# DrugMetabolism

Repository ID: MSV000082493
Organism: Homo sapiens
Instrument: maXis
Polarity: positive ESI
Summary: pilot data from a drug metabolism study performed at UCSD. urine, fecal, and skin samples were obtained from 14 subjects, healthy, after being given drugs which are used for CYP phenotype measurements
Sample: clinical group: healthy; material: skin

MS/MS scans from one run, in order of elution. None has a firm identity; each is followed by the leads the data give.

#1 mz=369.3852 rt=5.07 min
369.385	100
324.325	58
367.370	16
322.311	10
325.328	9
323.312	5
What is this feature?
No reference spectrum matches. Candidate ion formulas, none certain: C23H49N2O+, score 0.22. Losses from the precursor: C2H7N to 324.325.

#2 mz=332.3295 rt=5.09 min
332.332	100	precursor
240.268	18	C16H34N+
149.058	4
91.048	4
241.275	3
223.240	1	C16H31+
201.028	1
270.997	1
203.022	1
191.146	1
119.078	1
126.095	1
228.099	1
150.063	1
312.249	1
109.094	1
183.055	1
What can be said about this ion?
Likely Benzyl-dimethyl-tetradecylammonium, CCCCCCCCCCCCCC[N+](C)(C)Cc1ccccc1 or a close isomer (C23H42N, [M]+). Class: Benzene and substituted derivatives. This scan alone may not settle the call. (p = 0.77).
Chance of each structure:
  Benzyl-dimethyl-tetradecylammonium, CCCCCCCCCCCCCC[N+](C)(C)Cc1ccccc1 as [M]+: 0.39
  N-benzylhexadecan-1-amine, CCCCCCCCCCCCCCCCNCc1ccccc1 as [M+H]+: 0.04
  Piptamine(antibiotic), CCCCCCCCCCCCCCCN(C)Cc1ccccc1 as [M+H]+: 0.04
  benzyl-dodecyl-diethylazanium, CCCCCCCCCCCC[N+](CC)(CC)Cc1ccccc1 as [M]+: 0.03
  none of these: 0.50

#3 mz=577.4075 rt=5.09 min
397.347	100	C28H45O+
575.414	53
398.350	39
415.354	7	C28H47O2+
399.353	5
416.353	3
365.136	3
Best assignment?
Tentative composition C34H57O7+. This scan alone may not settle the call. (p = 0.78).
Chance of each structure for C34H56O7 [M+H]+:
  CC1CCC2(CC3CC4C5CCC6CC(OC7OC(CO)C(O)C(O)C7O)CCC6(C)C5CCC4(C)C3C2C)OC1: 0.16
  CC(C)C(C)CCC(C)C1CCC2C3CC=C4CC(OC5OC(CO)C(O)C(O)C5O)CCC4(C)C3C(=O)CC12C: 0.10
  none of these: 0.74

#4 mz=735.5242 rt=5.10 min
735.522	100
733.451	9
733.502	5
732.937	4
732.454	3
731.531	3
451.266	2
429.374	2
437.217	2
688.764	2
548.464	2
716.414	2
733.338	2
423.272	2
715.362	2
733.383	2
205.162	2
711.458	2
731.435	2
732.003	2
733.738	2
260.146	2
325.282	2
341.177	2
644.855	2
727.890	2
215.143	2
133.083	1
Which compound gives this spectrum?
Tentative composition C37H76NaO12+. This ion alone may not settle the call.

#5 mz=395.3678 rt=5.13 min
395.368	100	precursor
145.099	12	C11H13+
159.114	11
133.099	7
81.064	5
147.115	4	C11H15+
173.132	4	C13H17+
199.145	4	C15H19+
275.276	3
255.210	3	C19H27+
213.163	3	C16H21+
241.194	3	C18H25+
97.097	3
201.163	2	C15H21+
85.096	2
111.112	2
95.081	2
289.284	2
157.101	2	C12H13+
185.130	2	C14H17+
135.115	2	C10H15+
107.082	2
131.083	2	C10H11+
301.289	2	C22H37+
149.131	2	C11H17+
175.146	2	C13H19+
161.131	2	C12H17+
137.131	2	C10H17+
Which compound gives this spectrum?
Tentative composition C29H47+. (p = 0.80).
Chance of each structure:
  CCC(CCC(C)C1CCC2C3C=CC4=CC=CCC4(C)C3CCC12C)C(C)C as [M+H]+: 0.07
  Ikshusterol, CCC(CCC(C)C1CCC2C3C(O)C=C4CC(O)CCC4(C)C3CCC12C)C(C)C as [M+H-2H2O]+: 0.04
  none of these: 0.89

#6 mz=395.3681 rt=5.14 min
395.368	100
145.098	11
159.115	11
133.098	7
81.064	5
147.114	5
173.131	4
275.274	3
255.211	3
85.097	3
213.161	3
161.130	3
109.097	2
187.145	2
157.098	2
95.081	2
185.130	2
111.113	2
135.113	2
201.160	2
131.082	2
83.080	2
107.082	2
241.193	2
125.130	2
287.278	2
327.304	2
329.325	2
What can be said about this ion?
Tentative composition C29H47+. This scan alone may not settle the call.

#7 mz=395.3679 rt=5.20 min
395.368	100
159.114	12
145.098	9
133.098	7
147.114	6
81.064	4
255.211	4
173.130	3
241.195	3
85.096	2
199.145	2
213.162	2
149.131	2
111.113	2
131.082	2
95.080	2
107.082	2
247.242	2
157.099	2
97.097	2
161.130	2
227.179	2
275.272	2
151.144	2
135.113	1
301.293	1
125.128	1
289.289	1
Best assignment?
Tentative composition C29H47+. This scan alone may not settle the call.

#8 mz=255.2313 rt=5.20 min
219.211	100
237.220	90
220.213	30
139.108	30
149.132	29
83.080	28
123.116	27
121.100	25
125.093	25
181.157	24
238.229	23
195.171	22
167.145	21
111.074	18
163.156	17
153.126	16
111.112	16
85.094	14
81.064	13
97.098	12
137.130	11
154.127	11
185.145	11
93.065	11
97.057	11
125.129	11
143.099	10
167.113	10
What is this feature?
Composition C16H31O2+; not identified further. Much of the strong signal is not assigned to this ion.

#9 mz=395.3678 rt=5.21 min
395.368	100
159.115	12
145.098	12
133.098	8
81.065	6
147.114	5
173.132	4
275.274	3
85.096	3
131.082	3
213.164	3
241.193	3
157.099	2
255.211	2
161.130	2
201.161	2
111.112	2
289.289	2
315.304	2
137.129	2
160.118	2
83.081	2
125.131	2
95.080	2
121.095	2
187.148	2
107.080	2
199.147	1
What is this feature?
Tentative composition C29H47+. This scan alone may not settle the call.

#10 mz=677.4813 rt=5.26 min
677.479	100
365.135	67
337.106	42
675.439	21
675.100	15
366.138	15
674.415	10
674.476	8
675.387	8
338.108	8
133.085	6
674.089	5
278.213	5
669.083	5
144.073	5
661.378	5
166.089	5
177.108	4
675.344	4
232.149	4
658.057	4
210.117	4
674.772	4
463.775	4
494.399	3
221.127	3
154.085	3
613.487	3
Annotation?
Tentative composition C34H70NaO11+. This ion alone may not settle the call.

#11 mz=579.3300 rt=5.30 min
262.994	100
449.194	50	C20H34O9P+
180.988	44	C4H6O6P+
579.332	40	precursor
505.256	33	C24H42O9P+
319.058	30
235.000	25
523.266	20	C24H44O10P+
293.116	18
237.050	17	C8H14O6P+
375.121	15
244.985	12	C8H6O7P+
393.132	12	C16H26O9P+
450.198	11
506.261	9
264.000	8
219.003	8	C7H8O6P+
216.991	8	C7H6O6P+
349.178	6	C16H30O6P+
337.072	6
281.005	5
134.982	5	C3H4O4P+
291.061	5
162.974	4
188.994	4	C6H6O5P+
394.133	4
198.996	4
524.269	4
Annotation?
Tentative composition C28H52O10P+. (p = 0.67)

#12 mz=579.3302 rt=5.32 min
262.995	100
449.196	50	C20H34O9P+
579.331	46	precursor
319.059	35
180.987	31
505.257	28	C24H42O9P+
375.120	26
234.999	19
237.052	18
393.128	17	C16H26O9P+
89.054	16
523.270	15	C24H44O10P+
263.997	15
177.111	14	C8H17O4+
133.083	13
293.114	11
219.002	11	C7H8O6P+
450.196	8
102.063	7
244.981	7	C8H6O7P+
152.993	7	C3H6O5P+
155.095	7
506.261	6
198.999	6	C4H8O7P+
80.049	6
320.056	6
223.096	5	C12H15O4+
281.008	5
What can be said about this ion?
Tentative composition C28H52O10P+. (p = 0.67)

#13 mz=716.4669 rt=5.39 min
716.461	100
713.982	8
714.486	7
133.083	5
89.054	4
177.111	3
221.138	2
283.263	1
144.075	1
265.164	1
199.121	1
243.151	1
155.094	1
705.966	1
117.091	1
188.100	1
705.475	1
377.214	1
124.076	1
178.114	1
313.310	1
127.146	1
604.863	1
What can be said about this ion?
Tentative composition C34H70NO12S+. This scan alone may not settle the call.

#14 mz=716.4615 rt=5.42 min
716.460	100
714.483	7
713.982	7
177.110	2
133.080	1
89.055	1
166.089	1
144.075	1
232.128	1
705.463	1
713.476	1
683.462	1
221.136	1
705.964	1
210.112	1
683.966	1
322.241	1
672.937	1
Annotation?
Tentative composition C34H70NO12S+. This scan alone may not settle the call.

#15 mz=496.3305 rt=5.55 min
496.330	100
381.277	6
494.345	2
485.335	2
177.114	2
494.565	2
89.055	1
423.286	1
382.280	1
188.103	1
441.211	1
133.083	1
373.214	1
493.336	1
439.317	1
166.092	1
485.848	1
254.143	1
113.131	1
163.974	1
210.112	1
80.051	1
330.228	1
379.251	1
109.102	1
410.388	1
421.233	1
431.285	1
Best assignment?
Tentative composition C27H46NO7+. This spectrum alone may not be enough to confirm it.

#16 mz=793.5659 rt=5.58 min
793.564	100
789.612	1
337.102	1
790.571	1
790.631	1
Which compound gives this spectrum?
Composition C40H82NaO13+; not identified further. This ion alone may not settle the call.

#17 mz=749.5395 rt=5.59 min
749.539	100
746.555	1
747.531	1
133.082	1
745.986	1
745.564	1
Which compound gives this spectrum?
Composition C38H78NaO12+; not identified further. This ion alone may not settle the call.

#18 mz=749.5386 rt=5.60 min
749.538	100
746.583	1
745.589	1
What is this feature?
Tentative composition C38H78NaO12+. This ion alone may not settle the call.

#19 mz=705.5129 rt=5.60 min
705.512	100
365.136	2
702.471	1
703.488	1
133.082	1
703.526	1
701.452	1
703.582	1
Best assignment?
Tentative composition C36H74NaO11+. This ion alone may not settle the call.
